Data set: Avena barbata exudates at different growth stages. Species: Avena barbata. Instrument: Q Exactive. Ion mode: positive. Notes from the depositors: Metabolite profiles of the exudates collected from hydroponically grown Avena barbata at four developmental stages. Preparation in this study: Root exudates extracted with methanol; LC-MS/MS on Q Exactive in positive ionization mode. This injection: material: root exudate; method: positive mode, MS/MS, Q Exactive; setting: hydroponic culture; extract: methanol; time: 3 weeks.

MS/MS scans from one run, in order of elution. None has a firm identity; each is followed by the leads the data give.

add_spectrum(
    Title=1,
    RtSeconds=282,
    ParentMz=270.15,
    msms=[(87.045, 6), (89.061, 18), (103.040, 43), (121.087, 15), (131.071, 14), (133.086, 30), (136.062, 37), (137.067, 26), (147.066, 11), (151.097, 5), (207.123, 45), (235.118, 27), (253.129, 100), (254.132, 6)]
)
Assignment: Small ions: 136.062 C5H6N5+, 133.086 C6H13O3+, 121.087 C5H13O3+, 89.061 C4H9O2+, 87.045 C4H7O2+. Commonly read as 136.062 (protonated adenine), 133.086 (polyethylene glycol unit), 89.061 (polyethylene glycol unit), though other structures fit.

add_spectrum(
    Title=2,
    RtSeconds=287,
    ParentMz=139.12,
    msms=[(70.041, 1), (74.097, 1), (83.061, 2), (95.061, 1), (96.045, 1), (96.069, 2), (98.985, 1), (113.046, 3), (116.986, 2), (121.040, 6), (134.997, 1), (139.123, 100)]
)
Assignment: Small ions: 74.097 C4H12N+.

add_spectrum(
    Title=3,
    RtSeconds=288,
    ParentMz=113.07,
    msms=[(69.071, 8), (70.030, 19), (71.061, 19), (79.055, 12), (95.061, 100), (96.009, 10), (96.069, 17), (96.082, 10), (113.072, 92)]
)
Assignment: Small ions: 95.061 C5H7N2+, 71.061 C3H7N2+, 70.030 C3H4NO+, 69.071 C5H9+.

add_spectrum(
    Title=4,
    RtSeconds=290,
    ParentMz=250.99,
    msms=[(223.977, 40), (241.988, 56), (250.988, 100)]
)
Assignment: Likely inorganic or metal-containing ion.

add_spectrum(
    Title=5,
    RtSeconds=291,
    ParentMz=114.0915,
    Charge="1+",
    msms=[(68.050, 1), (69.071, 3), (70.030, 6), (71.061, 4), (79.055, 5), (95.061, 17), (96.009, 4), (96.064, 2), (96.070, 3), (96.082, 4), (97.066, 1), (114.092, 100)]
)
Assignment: Small ions: 97.066 C6H9O+, 96.082 C6H10N+, 71.061 C3H7N2+, 70.030 C3H4NO+, 69.071 C5H9+.

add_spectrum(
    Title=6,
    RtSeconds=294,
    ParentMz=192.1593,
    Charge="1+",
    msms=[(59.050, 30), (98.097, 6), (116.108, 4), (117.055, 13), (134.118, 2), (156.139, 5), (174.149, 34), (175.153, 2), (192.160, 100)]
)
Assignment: Small ions: 134.118 C6H16NO2+, 116.108 C6H14NO+.

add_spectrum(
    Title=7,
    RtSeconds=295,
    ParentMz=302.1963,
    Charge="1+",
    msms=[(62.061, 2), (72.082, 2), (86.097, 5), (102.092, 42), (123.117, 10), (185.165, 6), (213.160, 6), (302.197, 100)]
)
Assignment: Small ions: 123.117 C9H15+, 102.092 C5H12NO+, 86.097 C5H12N+, 72.082 C4H10N+.

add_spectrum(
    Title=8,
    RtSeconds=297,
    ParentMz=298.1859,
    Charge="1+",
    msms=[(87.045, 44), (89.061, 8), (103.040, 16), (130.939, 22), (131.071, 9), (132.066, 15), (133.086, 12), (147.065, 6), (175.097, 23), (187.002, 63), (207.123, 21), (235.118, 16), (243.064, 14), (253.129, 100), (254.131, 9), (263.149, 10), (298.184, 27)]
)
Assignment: Small ions: 133.086 C6H13O3+, 89.061 C4H9O2+, 87.045 C4H7O2+.
